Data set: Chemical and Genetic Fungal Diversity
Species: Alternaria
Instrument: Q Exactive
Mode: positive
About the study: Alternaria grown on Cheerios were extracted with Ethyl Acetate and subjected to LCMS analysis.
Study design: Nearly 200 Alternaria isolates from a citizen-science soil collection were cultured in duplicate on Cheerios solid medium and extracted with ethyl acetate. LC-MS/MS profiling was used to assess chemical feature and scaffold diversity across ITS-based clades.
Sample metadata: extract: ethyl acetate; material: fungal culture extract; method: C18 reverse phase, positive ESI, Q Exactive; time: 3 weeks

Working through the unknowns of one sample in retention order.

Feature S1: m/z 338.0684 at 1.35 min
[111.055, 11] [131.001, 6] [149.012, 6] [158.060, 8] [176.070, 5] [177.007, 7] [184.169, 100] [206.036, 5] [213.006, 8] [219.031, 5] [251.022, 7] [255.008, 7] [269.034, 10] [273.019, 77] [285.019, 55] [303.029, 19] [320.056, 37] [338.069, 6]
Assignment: Reads as metal adduct ion.

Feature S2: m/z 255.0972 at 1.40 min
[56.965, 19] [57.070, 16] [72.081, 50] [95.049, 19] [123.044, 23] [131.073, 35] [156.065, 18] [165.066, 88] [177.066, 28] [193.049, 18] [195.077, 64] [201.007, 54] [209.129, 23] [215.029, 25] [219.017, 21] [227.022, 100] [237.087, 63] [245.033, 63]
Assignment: Ion formula probably C11H15N2O5+. Likely class: Benzene and substituted derivatives.
Peaks: 57.070: C4H9+ | 72.081: C4H10N+ | 95.049: C6H7O+ | 123.044: C7H7O2+ | 131.073: C9H9N+• | 156.065: C7H10NO3+ | 165.066: C8H9N2O2+ | 177.066: C9H9N2O2+ | 193.049: C10H9O4+ | 195.077: C9H11N2O3+ | 237.087: C11H13N2O4+

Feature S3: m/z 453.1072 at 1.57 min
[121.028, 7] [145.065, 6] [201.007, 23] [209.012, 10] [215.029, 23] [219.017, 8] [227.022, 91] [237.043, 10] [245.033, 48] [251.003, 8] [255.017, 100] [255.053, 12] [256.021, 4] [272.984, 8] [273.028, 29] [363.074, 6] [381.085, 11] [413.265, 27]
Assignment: Tentative formulas, best first: C18H21N4O8S+ 0.19. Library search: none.

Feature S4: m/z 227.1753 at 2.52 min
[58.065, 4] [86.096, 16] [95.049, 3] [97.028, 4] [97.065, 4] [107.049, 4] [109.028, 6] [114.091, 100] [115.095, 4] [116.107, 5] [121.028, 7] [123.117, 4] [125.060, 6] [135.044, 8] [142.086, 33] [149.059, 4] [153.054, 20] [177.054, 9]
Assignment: Ion formula probably C12H23N2O2+.
Peaks: 58.065: C3H8N+ | 86.096: C5H12N+ | 107.049: C7H7O+ | 109.028: C6H5O2+ | 114.091: C6H12NO+ | 116.107: C6H14NO+ | 121.028: C7H5O2+ | 123.117: C9H15+ | 125.060: C7H9O2+ | 142.086: C7H12NO2+

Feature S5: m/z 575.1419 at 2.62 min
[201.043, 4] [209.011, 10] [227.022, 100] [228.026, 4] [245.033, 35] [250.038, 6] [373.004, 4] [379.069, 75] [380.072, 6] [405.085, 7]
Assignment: Tentative formulas, best first: C24H31O14S+ 0.54. If right, neutral C24H30O14S, [M+H]+. Assuming C24H31O14S+: fragments: 405.085 C16H21O10S+, 379.069 C14H19O10S+, 373.004 C13H9O13+, 245.033 C6H13O8S+, 227.022 C6H11O7S+, 209.011 C6H9O6S+, 201.043 C5H13O6S+. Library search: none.

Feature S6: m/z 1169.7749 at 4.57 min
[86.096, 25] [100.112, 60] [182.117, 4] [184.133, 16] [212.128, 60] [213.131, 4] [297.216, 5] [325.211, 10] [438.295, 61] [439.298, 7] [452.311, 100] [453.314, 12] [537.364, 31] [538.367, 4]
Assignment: Small ions: 100.112 C6H14N+, 86.096 C5H12N+. Formula: undetermined. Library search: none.

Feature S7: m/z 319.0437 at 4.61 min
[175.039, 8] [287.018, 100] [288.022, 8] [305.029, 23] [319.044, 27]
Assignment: Tentatively Lateropyrone, COC(=O)c1oc(=O)c2c(O)c3c(=O)cc(C)oc3cc2c1O or a related isomer (C15H10O8, [M+H]+).
Structure candidates for C15H10O8 [M+H]+, most likely first: 0.43 Lateropyrone, COC(=O)c1oc(=O)c2c(O)c3c(=O)cc(C)oc3cc2c1O | 0.15 COC(=O)c1c(C)c2c(=O)cc(O)c3c(O)oc(O)c(c1=O)c32 | 0.42 not listed
Peaks: 175.039: C10H7O3+ | 305.029: C14H9O8+ | 319.044: C15H11O8+ (precursor)

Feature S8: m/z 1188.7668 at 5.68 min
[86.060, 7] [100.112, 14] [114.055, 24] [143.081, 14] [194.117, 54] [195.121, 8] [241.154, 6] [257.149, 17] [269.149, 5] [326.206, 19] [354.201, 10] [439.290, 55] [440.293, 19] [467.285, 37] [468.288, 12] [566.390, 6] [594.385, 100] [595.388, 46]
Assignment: Ion formula probably C60H103N10O14+. The selected precursor is its M+1 isotope peak.

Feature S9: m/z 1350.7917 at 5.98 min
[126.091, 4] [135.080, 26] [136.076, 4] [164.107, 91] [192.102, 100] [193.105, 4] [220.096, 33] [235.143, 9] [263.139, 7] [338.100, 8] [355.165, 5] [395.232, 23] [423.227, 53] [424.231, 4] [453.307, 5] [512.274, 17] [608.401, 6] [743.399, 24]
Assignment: Small ions: 164.107 C10H14NO+, 135.080 C9H11O+. Formula: undetermined. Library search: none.

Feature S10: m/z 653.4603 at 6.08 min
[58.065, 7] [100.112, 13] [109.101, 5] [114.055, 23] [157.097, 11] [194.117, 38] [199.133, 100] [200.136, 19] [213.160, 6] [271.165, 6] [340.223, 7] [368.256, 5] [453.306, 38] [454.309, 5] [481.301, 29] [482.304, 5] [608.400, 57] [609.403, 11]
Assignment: Ion formula probably C33H61N6O7+.
Peaks: 58.065: C3H8N+ | 100.112: C6H14N+ | 109.101: C8H13+ | 114.055: C5H8NO2+ | 157.097: C7H13N2O2+ | 194.117: C11H16NO2+ | 199.133: C11H19O3+ | 213.160: C11H21N2O2+ | 271.165: C13H23N2O4+ | 340.223: C17H30N3O4+ | 453.306: C23H41N4O5+ | 481.301: C24H41N4O6+ | 608.400: C31H54N5O7+

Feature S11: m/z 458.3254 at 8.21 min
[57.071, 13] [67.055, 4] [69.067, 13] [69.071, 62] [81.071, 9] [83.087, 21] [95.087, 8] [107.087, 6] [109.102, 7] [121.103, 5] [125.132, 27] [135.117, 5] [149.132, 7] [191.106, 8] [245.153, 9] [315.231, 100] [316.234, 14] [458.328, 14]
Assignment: C28H44NO4+; most likely C28H40O4 as [M+NH4]+. No structure assigned. This ion alone may not settle the call.
Peaks: 125.132: C9H17+ | 135.117: C10H15+ | 149.132: C11H17+ | 191.106: C12H15O2+ | 245.153: C16H21O2+ | 315.231: C21H31O2+ | 458.328: C28H44NO4+ (precursor)

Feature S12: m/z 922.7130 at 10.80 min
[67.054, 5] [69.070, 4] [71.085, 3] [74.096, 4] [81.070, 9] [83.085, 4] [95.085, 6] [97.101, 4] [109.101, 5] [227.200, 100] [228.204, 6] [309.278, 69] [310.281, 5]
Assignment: Small ions: 95.085 C7H11+, 81.070 C6H9+, 67.054 C5H7+. Formula: undetermined. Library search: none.

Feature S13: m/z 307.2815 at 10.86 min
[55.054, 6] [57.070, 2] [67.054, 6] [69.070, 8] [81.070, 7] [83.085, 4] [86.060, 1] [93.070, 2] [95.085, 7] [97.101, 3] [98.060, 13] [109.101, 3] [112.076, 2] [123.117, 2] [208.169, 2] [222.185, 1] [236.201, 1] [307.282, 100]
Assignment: Small ions: 98.060 C5H8NO+, 97.101 C7H13+, 95.085 C7H11+, 93.070 C7H9+, 86.060 C4H8NO+, 83.085 C6H11+, 81.070 C6H9+, 69.070 C5H9+, 67.054 C5H7+, 57.070 C4H9+, 55.054 C4H7+. Formula: undetermined. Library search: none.

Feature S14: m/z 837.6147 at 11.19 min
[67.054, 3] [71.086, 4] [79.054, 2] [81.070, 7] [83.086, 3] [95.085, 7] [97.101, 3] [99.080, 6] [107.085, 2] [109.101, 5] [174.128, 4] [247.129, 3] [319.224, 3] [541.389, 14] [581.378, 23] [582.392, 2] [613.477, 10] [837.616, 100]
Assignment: Small ions: 174.128 C12H16N+, 109.101 C8H13+, 107.085 C8H11+, 99.080 C6H11O+, 97.101 C7H13+, 95.085 C7H11+, 83.086 C6H11+, 81.070 C6H9+, 79.054 C6H7+, 71.086 C5H11+, 67.054 C5H7+. Formula: undetermined. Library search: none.

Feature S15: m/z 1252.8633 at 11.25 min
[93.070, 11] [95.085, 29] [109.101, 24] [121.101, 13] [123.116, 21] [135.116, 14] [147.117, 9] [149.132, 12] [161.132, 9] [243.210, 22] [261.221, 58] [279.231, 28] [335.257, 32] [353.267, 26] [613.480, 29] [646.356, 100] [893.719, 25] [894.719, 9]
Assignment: Small ions: 161.132 C12H17+, 149.132 C11H17+, 147.117 C11H15+, 123.116 C9H15+, 121.101 C9H13+, 109.101 C8H13+, 95.085 C7H11+, 93.070 C7H9+. Formula: undetermined. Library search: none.
